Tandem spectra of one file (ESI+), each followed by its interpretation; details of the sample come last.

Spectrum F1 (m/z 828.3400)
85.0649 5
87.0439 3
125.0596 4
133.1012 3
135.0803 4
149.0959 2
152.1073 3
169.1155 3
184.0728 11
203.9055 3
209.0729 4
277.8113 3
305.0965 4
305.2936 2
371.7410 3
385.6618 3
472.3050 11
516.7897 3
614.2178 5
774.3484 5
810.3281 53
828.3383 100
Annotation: Low-mass fragments fit 152.1073 C9H14NO+, 135.0803 C9H11O+, 125.0596 C7H9O2+, 87.0439 C4H7O2+, 85.0649 C5H9O+. Formula: undetermined. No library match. Observed at 10.0 min.

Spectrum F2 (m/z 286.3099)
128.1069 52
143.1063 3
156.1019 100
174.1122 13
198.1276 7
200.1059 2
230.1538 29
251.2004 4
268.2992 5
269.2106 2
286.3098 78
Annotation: Formula: undetermined. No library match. Observed at 10.1 min.

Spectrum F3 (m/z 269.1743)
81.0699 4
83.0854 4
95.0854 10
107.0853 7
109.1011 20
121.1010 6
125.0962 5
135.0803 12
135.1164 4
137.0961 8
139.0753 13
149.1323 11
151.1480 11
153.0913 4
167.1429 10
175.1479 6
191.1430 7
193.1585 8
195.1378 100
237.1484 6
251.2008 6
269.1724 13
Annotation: Low-mass fragments fit 167.1429 C11H19O+, 151.1480 C11H19+, 149.1323 C11H17+, 139.0753 C8H11O2+, 137.0961 C9H13O+, 135.0803 C9H11O+, 121.1010 C9H13+, 109.1011 C8H13+, 107.0853 C8H11+, 95.0854 C7H11+. Formula: undetermined. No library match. Observed at 9.8 min.

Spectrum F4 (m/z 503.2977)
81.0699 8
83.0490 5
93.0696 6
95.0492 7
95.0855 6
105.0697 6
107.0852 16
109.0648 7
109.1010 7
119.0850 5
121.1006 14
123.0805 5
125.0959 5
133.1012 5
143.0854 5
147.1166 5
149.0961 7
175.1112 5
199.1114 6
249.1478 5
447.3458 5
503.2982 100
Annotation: Low-mass fragments fit 149.0961 C10H13O+, 147.1166 C11H15+, 143.0854 C11H11+, 125.0959 C8H13O+, 123.0805 C8H11O+, 121.1006 C9H13+, 119.0850 C9H11+, 109.1010 C8H13+, 109.0648 C7H9O+, 107.0852 C8H11+, 105.0697 C8H9+, 95.0855 C7H11+, 95.0492 C6H7O+, 93.0696 C7H9+, 83.0490 C5H7O+, 81.0699 C6H9+. Formula: undetermined. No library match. Observed at 9.9 min.

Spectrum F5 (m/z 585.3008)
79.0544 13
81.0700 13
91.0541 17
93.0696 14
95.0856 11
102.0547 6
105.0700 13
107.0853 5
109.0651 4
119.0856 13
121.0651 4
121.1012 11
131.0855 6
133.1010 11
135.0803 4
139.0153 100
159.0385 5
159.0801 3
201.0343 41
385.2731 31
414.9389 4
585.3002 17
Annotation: Low-mass fragments fit 131.0855 C10H11+, 121.1012 C9H13+, 119.0856 C9H11+, 107.0853 C8H11+, 105.0700 C8H9+, 102.0547 C4H8NO2+, 95.0856 C7H11+, 93.0696 C7H9+, 91.0541 C7H7+, 81.0700 C6H9+, 79.0544 C6H7+. Often a marker: 91.0541 (benzyl or tropylium); isomers are possible. Formula: undetermined. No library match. Observed at 9.9 min.

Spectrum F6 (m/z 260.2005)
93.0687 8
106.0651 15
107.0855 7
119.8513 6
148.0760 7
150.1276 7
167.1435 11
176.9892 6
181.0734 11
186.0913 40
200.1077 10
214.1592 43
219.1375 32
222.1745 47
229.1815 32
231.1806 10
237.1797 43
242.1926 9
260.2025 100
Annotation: Low-mass fragments fit 150.1276 C10H16N+, 107.0855 C8H11+, 106.0651 C7H8N+. Formula: undetermined. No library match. Observed at 9.9 min.

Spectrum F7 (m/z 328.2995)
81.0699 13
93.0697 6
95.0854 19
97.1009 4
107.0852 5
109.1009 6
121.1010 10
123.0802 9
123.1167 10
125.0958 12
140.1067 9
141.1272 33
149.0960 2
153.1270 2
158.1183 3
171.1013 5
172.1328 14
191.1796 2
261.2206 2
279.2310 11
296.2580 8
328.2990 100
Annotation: Low-mass fragments fit 125.0958 C8H13O+, 123.1167 C9H15+, 123.0802 C8H11O+, 121.1010 C9H13+, 109.1009 C8H13+, 107.0852 C8H11+, 97.1009 C7H13+, 95.0854 C7H11+, 93.0697 C7H9+, 81.0699 C6H9+. Formula: undetermined. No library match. Observed at 10.1 min.

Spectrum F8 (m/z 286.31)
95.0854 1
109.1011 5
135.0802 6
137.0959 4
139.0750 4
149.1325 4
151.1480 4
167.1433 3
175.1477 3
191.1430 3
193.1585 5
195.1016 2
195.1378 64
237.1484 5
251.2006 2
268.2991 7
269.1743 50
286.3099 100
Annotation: Formula: undetermined. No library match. Observed at 9.8 min.

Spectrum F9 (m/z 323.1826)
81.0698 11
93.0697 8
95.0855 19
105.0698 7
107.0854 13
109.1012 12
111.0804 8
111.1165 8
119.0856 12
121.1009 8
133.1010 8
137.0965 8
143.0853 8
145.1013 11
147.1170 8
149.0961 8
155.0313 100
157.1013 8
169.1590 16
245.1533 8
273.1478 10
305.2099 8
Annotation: Low-mass fragments fit 169.1590 C11H21O+, 157.1013 C12H13+, 147.1170 C11H15+, 143.0853 C11H11+, 121.1009 C9H13+, 119.0856 C9H11+, 111.1165 C8H15+, 111.0804 C7H11O+, 109.1012 C8H13+, 107.0854 C8H11+, 105.0698 C8H9+, 95.0855 C7H11+, 93.0697 C7H9+, 81.0698 C6H9+. Formula: undetermined. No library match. Observed at 9.9 min.

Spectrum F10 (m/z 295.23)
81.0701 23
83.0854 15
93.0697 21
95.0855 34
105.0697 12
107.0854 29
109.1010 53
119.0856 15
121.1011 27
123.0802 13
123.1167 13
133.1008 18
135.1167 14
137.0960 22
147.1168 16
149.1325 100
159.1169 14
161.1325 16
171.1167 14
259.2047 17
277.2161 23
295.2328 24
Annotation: Low-mass fragments fit 95.0855 C7H11+, 93.0697 C7H9+, 83.0854 C6H11+, 81.0701 C6H9+. Formula: undetermined. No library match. Observed at 10.1 min.

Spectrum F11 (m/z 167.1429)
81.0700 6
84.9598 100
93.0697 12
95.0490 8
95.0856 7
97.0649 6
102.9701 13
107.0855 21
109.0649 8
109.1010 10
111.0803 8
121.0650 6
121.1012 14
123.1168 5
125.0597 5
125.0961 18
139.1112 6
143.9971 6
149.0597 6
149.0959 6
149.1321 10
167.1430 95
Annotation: Low-mass fragments fit 149.1321 C11H17+, 139.1112 C9H15O+, 125.0961 C8H13O+, 123.1168 C9H15+, 121.1012 C9H13+, 111.0803 C7H11O+, 109.1010 C8H13+, 109.0649 C7H9O+, 107.0855 C8H11+, 97.0649 C6H9O+, 95.0856 C7H11+, 95.0490 C6H7O+, 93.0697 C7H9+, 81.0700 C6H9+. Formula: undetermined. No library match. Observed at 9.9 min.

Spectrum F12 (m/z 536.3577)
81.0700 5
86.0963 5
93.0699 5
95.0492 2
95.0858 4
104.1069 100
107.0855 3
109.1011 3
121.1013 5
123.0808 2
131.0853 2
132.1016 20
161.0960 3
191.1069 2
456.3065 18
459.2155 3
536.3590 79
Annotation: Low-mass fragments fit 132.1016 C6H14NO2+, 104.1069 C5H14NO+, 93.0699 C7H9+, 81.0700 C6H9+. Often a marker: 104.1069 (choline); isomers are possible. Formula: undetermined. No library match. Observed at 10.0 min.

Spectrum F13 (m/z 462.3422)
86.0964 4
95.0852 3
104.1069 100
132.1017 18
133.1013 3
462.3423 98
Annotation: Low-mass fragments fit 132.1017 C6H14NO2+, 104.1069 C5H14NO+. Often a marker: 104.1069 (choline); isomers are possible. Formula: undetermined. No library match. Observed at 10.0 min.

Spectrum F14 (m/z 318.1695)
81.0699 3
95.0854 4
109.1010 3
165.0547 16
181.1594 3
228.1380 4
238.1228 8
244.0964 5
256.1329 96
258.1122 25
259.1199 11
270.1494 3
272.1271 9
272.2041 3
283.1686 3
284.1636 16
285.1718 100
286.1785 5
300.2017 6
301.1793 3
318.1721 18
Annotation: Formula: undetermined. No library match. Observed at 9.8 min.

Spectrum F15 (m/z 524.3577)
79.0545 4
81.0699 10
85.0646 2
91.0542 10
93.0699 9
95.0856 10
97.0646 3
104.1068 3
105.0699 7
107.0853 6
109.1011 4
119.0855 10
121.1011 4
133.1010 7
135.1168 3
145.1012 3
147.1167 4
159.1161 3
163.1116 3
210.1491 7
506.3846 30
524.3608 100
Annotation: Low-mass fragments fit 163.1116 C11H15O+, 159.1161 C12H15+, 147.1167 C11H15+, 135.1168 C10H15+, 121.1011 C9H13+, 119.0855 C9H11+, 109.1011 C8H13+, 107.0853 C8H11+, 105.0699 C8H9+, 104.1068 C5H14NO+, 97.0646 C6H9O+, 95.0856 C7H11+, 93.0699 C7H9+, 91.0542 C7H7+, 85.0646 C5H9O+, 81.0699 C6H9+, 79.0545 C6H7+. Often a marker: 91.0542 (benzyl or tropylium); isomers are possible. Formula: undetermined. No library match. Observed at 10.1 min.

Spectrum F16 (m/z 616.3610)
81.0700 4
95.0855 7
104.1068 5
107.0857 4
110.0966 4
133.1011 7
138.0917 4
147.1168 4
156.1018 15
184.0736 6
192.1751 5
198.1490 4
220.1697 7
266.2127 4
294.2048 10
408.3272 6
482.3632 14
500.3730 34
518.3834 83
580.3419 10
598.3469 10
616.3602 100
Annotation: Low-mass fragments fit 156.1018 C8H14NO2+, 107.0857 C8H11+, 104.1068 C5H14NO+, 95.0855 C7H11+, 81.0700 C6H9+. Formula: undetermined. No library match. Observed at 10.0 min.

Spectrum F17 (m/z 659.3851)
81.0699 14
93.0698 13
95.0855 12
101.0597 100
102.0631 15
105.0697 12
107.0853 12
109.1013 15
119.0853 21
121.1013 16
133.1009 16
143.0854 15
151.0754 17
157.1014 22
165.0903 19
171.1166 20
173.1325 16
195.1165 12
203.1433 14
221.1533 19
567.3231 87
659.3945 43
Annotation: Low-mass fragments fit 173.1325 C13H17+, 171.1166 C13H15+, 157.1014 C12H13+, 151.0754 C9H11O2+, 143.0854 C11H11+, 121.1013 C9H13+, 119.0853 C9H11+, 109.1013 C8H13+, 107.0853 C8H11+, 105.0697 C8H9+, 101.0597 C5H9O2+, 95.0855 C7H11+, 93.0698 C7H9+, 81.0699 C6H9+. Formula: undetermined. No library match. Observed at 10.0 min.

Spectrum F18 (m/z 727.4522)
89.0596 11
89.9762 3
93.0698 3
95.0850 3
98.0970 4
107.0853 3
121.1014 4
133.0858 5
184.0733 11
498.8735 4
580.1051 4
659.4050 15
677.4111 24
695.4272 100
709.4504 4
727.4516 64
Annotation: Low-mass fragments fit 89.0596 C4H9O2+. Formula: undetermined. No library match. Observed at 10.0 min.

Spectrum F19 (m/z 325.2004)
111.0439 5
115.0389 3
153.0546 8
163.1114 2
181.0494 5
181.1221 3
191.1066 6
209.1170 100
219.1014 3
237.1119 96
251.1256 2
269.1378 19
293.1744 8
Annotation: Low-mass fragments fit 153.0546 C8H9O3+, 111.0439 C6H7O2+. Formula: undetermined. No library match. Observed at 10.1 min.

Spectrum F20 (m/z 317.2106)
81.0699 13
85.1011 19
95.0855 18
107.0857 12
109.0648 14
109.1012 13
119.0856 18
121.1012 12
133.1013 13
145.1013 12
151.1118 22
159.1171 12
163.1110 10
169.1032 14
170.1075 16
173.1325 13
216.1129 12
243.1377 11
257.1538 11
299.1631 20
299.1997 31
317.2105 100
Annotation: Low-mass fragments fit 173.1325 C13H17+, 159.1171 C12H15+, 151.1118 C10H15O+, 121.1012 C9H13+, 119.0856 C9H11+, 109.1012 C8H13+, 109.0648 C7H9O+, 107.0857 C8H11+, 95.0855 C7H11+, 85.1011 C6H13+, 81.0699 C6H9+. Formula: undetermined. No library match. Observed at 9.8 min.

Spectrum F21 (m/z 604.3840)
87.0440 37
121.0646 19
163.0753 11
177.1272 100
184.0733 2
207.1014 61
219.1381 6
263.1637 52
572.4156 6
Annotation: Low-mass fragments fit 121.0646 C8H9O+, 87.0440 C4H7O2+. Formula: undetermined. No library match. Observed at 10.0 min.

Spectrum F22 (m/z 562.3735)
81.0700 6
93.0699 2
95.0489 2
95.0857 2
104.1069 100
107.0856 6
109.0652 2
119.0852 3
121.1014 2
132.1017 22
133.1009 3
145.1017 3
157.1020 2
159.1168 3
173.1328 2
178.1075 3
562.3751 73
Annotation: Low-mass fragments fit 132.1017 C6H14NO2+, 107.0856 C8H11+, 104.1069 C5H14NO+, 81.0700 C6H9+. Often a marker: 104.1069 (choline); isomers are possible. Formula: undetermined. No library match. Observed at 10.2 min.
